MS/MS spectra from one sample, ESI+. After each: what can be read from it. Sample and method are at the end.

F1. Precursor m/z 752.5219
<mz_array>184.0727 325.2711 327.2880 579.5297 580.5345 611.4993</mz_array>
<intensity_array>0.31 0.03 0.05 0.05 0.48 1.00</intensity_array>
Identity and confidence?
The ion is C42H75NO8P+. Eluted at 6.2 min.

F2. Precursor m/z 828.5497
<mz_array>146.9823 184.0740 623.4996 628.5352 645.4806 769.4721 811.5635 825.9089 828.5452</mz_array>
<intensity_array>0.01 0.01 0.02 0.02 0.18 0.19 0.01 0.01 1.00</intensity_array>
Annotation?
The ion is C46H80NNaO8P+. Eluted at 6.0 min.

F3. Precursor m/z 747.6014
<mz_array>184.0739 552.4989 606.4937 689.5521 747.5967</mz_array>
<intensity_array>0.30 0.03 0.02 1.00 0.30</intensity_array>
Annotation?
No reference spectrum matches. Candidate ion formulas, none certain: C41H83N2O9+ (95% of fragment height). Eluted at 5.6 min.

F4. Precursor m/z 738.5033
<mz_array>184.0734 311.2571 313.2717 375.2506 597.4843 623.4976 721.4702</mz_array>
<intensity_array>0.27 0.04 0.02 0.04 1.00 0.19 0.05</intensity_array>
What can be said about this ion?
The ion is C41H73NO8P+. Eluted at 5.6 min.

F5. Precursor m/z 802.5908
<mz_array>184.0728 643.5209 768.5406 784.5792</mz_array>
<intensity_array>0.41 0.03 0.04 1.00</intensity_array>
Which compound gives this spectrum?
Tentative composition C44H85NO9P+. A better scan would help confirm this. Eluted at 5.2 min.

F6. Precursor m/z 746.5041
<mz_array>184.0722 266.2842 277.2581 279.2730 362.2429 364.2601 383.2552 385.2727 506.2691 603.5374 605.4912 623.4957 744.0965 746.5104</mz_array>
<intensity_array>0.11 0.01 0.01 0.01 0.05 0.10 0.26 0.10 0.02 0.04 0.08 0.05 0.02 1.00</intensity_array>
<annotation>"" "C18H36N+" "" "" "C22H34O4+•" "C18H39NO4P+" "C18H40O6P+" "" "C27H41NO6P+" "C39H71O4+" "" "" "" "precursor"</annotation>
Identity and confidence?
Tentative composition C43H73NO7P+. A better scan would help confirm this. Eluted at 6.2 min.

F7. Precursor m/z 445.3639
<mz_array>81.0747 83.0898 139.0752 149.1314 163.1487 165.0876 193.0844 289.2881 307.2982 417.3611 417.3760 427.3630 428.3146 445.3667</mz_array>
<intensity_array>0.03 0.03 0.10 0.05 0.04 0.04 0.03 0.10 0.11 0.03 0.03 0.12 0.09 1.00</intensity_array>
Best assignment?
Tentative composition C29H49O3+. A better scan would help confirm this. Eluted at 5.0 min.

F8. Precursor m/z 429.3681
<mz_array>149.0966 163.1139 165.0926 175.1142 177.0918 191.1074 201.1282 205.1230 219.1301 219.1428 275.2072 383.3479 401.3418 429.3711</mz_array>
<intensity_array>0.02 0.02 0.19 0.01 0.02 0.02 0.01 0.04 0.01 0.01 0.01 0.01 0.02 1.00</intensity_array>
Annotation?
The ion is C29H49O2+. A better scan would help confirm this. Eluted at 5.5 min.

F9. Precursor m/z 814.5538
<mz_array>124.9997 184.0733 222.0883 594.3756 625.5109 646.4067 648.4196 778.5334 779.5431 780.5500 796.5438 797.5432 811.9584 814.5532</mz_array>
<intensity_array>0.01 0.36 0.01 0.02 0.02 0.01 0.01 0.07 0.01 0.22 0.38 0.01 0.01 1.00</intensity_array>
<annotation>"" "" "" "C29H57NO9P+" "" "" "" "C44H77NO8P+ (2 H2O lost)" "" "" "C44H79NO9P+ (H2O lost)" "" "" "precursor"</annotation>
Which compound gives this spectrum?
Tentative composition C44H81NO10P+. Eluted at 5.1 min.

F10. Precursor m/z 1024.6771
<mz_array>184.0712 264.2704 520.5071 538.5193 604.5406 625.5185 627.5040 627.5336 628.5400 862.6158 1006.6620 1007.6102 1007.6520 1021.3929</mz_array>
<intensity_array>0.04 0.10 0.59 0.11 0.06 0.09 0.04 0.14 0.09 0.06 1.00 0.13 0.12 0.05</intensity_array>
<annotation>"" "C18H34N+" "" "" "" "" "" "" "" "" "C52H96NO17+ (H2O lost)" "" "C52H95O18+ (NH3 lost)" ""</annotation>
Best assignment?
Likely formula C52H97NO18 ([M+H]+, ion C52H98NO18+). Eluted at 5.7 min.
Candidates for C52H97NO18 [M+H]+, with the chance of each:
  21% CCCCCCCCCCCCCC=CC(O)C(COC1OC(CO)C(OC2OC(CO)C(OC3OC(CO)C(O)C(O)C3O)C(O)C2O)C(O)C1O)NC(=O)CCCCCCCCCCCCCCC
  4% CCCCCCCCCCCCCC=CC(O)C(COC1OC(COC2OC(COC3OC(CO)C(O)C(O)C3O)C(O)C(O)C2O)C(O)C(O)C1O)NC(=O)CCCCCCCCCCCCCCC
  75% other

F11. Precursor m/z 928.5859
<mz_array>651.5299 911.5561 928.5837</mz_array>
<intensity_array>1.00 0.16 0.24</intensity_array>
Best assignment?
A weak lead: PI 40:6, C49H83O13P, [M+NH4]+. Eluted at 5.7 min.

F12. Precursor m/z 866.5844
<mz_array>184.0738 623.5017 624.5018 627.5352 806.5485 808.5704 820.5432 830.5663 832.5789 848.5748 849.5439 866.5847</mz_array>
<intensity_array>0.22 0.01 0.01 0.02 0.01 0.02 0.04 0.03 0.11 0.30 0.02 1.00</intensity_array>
<annotation>"" "" "" "C41H71O4+" "" "" "C46H79NO9P+ (C2H6O lost)" "C48H81NO8P+ (2 H2O lost)" "" "C48H83NO9P+ (H2O lost)" "" "precursor"</annotation>
Annotation?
Likely the lipid PC 40:6;O2 (C48H84NO10P, [M+H]+). Eluted at 5.1 min.

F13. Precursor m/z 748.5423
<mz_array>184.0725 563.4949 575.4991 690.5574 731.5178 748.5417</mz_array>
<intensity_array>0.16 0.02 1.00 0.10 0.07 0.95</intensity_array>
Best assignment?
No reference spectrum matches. Candidate ion formulas, none certain: C42H74N3O8+ (100% of fragment height). Eluted at 5.5 min.

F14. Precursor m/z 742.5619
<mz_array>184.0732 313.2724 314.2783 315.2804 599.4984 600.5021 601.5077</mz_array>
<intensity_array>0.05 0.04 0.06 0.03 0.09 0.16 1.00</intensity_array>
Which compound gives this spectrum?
Tentative composition C42H79NO7P+. What was isolated is the M+2 isotope of that ion. Eluted at 6.2 min.

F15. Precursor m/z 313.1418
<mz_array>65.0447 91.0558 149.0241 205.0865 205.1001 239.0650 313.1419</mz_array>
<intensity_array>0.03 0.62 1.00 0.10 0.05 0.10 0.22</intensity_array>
<annotation>"" "" "C8H5O3+" "C12H13O3+" "C16H13+" "" "precursor"</annotation>
What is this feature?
Likely Benzyl butyl phthalate, CCCCOC(=O)c1ccccc1C(=O)OCc1ccccc1 or a close isomer (C19H20O4, [M+H]+). Eluted at 5.0 min.
Candidates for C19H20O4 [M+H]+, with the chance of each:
  45% Benzyl butyl phthalate, CCCCOC(=O)c1ccccc1C(=O)OCc1ccccc1
  55% other

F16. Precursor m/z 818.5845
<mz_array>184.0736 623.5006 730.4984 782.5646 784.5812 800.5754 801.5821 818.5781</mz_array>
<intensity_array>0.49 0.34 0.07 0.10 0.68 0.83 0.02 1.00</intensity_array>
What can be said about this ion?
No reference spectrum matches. No confident formula. Neutral losses: H2O to 800.5754, 2 H2O to 782.5646. Eluted at 5.1 min.

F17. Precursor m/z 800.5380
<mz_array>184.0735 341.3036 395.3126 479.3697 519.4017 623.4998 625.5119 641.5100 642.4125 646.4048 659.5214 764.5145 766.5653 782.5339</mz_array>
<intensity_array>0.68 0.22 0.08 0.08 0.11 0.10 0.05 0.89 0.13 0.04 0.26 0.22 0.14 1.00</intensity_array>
<annotation>"" "C21H41O3+" "" "" "C32H55O5+" "" "" "" "C34H61NO8P+" "C33H61NO9P+" "C41H71O6+" "" "" "C43H77NO9P+ (H2O lost)"</annotation>
Which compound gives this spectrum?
Tentative composition C43H79NO10P+. Class: Glycerophospholipids. Eluted at 5.1 min.

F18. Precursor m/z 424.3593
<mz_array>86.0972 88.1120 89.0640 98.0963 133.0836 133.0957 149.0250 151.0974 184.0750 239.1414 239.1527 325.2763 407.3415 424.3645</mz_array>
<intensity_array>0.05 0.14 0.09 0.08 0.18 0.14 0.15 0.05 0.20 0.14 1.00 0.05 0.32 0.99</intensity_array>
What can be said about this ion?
Tentative composition C22H50NO6+. A better scan would help confirm this. Eluted at 5.0 min.

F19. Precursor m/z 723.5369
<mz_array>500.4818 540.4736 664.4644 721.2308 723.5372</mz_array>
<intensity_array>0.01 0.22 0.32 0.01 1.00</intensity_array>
<annotation>"" "C34H63NNaO2+" "C36H68NNaO6P+ (C3H9N lost)" "" "precursor"</annotation>
What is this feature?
A weak lead: SM 34:2;O2, C39H77N2O6P, [M+Na]+. Eluted at 5.3 min.

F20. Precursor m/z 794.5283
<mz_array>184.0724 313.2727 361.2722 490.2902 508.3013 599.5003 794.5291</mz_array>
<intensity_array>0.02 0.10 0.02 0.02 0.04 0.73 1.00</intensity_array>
<annotation>"" "C19H37O3+" "" "" "C24H47NO8P+" "C39H67O4+" "precursor"</annotation>
Identity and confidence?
Tentative composition C44H77NO9P+. Another ion of the same compound would help confirm this. Eluted at 5.2 min.

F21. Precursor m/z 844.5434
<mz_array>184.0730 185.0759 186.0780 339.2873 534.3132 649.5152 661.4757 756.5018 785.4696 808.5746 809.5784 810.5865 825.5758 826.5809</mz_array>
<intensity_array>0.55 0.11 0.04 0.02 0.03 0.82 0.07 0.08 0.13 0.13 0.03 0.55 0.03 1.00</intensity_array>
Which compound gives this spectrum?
Tentative composition C46H80NNaO9P+. Another ion of the same compound would help confirm this. Eluted at 5.2 min.

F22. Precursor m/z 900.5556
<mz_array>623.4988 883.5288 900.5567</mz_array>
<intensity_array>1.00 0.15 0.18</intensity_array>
<annotation>"" "C47H80O13P+ (NH3 lost)" "precursor"</annotation>
Annotation?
Likely formula C47H79O13P ([M+NH4]+, ion C47H83NO13P+). Class: Glycerophospholipids. Eluted at 5.0 min.

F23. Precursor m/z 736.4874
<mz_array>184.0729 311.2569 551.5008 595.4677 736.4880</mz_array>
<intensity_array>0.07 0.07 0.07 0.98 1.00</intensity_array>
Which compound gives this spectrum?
The ion is C41H71NO8P+. Eluted at 5.4 min.

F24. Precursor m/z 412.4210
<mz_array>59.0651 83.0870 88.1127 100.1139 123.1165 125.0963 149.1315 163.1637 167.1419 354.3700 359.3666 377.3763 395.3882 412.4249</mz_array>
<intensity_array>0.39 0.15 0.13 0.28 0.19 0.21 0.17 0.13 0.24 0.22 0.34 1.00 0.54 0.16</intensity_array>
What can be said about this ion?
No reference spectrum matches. No confident formula. Low-mass fragments fit 123.1165 C9H15+, 88.1127 C5H14N+. Eluted at 5.5 min.

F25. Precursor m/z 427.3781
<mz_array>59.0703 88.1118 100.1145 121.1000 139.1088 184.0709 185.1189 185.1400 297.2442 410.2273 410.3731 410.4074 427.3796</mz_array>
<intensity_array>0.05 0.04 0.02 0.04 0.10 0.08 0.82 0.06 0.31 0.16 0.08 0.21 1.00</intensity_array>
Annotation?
The ion is C26H51O4+. A better scan would help confirm this. Eluted at 5.5 min.

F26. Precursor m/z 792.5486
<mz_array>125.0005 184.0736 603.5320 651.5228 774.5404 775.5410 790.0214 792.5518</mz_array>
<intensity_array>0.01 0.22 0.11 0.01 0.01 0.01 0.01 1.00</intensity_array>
<annotation>"" "" "C39H71O4+" "" "" "" "" "precursor"</annotation>
What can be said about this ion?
Tentative composition C45H79NO8P+. Eluted at 5.7 min.

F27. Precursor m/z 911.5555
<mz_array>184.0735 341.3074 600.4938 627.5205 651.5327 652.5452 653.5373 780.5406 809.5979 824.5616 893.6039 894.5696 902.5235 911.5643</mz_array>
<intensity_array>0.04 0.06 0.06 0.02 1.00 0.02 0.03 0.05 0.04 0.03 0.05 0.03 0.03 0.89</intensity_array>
<annotation>"" "C21H41O3+" "" "" "" "" "" "" "" "" "" "" "" "precursor"</annotation>
Which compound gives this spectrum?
Tentative composition C49H84O13P+. Eluted at 5.7 min.

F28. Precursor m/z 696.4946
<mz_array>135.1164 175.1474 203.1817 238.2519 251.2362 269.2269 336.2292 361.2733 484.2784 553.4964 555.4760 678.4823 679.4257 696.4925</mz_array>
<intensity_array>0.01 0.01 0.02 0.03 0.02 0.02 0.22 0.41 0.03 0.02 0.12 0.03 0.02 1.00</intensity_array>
<annotation>"" "" "" "C16H32N+" "C17H31O+" "C20H29+" "C16H35NO4P+" "C23H37O3+" "" "C38H65O2+" "C37H63O3+" "C39H69NO6P+ (H2O lost)" "" "precursor"</annotation>
Best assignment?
A weak lead: PE O-34:5, C39H70NO7P, [M+H]+. Eluted at 6.1 min.

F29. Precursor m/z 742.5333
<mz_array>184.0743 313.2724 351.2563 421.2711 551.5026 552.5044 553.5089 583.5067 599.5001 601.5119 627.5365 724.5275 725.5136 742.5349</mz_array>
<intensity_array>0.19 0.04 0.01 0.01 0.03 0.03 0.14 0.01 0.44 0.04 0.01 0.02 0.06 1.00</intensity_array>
<annotation>"" "C19H37O3+" "" "" "C35H67O4+" "" "" "" "C39H67O4+" "" "" "C41H75NO7P+ (H2O lost)" "C41H74O8P+ (NH3 lost)" "precursor"</annotation>
Which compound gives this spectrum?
Tentative composition C41H77NO8P+. Eluted at 5.6 min.

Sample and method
Organism: Mus musculus
Study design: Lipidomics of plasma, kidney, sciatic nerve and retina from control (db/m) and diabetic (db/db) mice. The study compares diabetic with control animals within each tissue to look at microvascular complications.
This injection: material: kidney; enos background: +/+; genotype: db/db; health: diabetic
Study: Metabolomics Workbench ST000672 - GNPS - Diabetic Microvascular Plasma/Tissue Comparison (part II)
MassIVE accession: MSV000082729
